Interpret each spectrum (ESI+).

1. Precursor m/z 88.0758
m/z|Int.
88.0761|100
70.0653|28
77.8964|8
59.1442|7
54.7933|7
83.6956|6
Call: Ion C4H10NO+, likely [M+H]+ of C4H9NO; structure open. This scan alone may not settle the call. (p = 0.78). RT = 1113 s CE 35.
Candidates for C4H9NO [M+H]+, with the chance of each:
  2-(1-Aziridinyl)ethanol, OCCN1CC1 (0.31)
  3-aminobut-3-en-2-ol, C=C(N)C(C)O (0.06)
  (1-methylaziridin-2-yl)methanol, CN1CC1CO (0.04)
  something else (0.59)
Peak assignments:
  70.0653 = C4H8N+ (H2O lost)
  88.0761 = C4H10NO+ precursor

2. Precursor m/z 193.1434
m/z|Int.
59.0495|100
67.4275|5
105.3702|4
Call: Best ion formula, uncertain: C9H21O4+. (p = 0.89). RT = 1114 s CE 35.
Candidates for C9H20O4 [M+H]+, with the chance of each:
  2-[2-(2-hydroxypropoxy)propoxy]propan-1-ol, CC(O)COC(C)COC(C)CO (0.30)
  3-[3-(3-hydroxypropoxy)propoxy]propan-1-ol, OCCCOCCCOCCCO (0.09)
  CC(CO)OCCCOCCCO (in silico) (0.03)
  something else (0.58)
Peak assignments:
  59.0495 = C3H7O+ (C6H14O3 lost)

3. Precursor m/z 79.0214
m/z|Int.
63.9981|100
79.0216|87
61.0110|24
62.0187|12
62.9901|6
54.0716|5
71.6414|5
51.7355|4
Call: [M+H]+ of C2H6OS; best candidate, uncertain: Dimethyl sulfoxide, C[S+](C)[O-]. (p = 0.69). RT = 1110 s CE 35.
Candidates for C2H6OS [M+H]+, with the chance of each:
  Dimethyl sulfoxide, C[S+](C)[O-] (0.69)
  something else (0.31)
Peak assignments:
  61.0110 = C2H5S+ (H2O lost)
  62.9901 = CH3OS+ (CH4 lost)
  79.0216 = C2H7OS+ precursor

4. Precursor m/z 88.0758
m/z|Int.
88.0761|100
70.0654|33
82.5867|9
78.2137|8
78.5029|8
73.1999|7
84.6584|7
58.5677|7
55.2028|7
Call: Composition C4H10NO+; not identified further. This scan alone may not settle the call. RT = 1107 s CE 35.

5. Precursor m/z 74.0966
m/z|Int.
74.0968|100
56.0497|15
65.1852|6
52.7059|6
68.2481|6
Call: Composition C4H12N+; not identified further. This scan alone may not settle the call. RT = 1111 s CE 35.

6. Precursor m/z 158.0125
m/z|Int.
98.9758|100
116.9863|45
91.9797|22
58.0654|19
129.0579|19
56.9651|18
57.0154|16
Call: Likely calcium adduct ion: CaC4H8NO3+. This scan alone may not settle the call. (p = 0.85). RT = 1107 s CE 35.

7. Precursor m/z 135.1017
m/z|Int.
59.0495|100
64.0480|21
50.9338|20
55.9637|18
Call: Ion C6H15O3+, likely [M+H]+ of C6H14O3; structure open. (p = 0.78). RT = 1109 s CE 35.
Candidates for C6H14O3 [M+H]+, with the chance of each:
  1,2,6-Hexanetriol, OCCCCC(O)CO (0.34)
  Diglyme, COCCOCCOC (0.11)
  poly(propylene glycol) macromolecule, CC(O)COC(C)CO (0.07)
  something else (0.48)
Peak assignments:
  59.0495 = C3H7O+ (C3H8O2 lost)

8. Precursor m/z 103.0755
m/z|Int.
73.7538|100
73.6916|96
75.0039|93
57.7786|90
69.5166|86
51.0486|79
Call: Composition C5H11O2+; not identified further. This scan alone may not settle the call. Some main peaks are unassigned, so the spectrum may be mixed. RT = 1111 s CE 35.

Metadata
Source: Vibrio cholerae
Instrument: Thermo Fusion Orbitrap
Study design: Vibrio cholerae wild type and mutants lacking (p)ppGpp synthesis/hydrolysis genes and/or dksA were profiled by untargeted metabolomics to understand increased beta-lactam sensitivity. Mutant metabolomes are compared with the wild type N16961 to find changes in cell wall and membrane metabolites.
Method: hilic pos
Genotype: wild type
Material: bacterial cells
Strain: N16961 background
Run details: sample source: Bacterial origin
Data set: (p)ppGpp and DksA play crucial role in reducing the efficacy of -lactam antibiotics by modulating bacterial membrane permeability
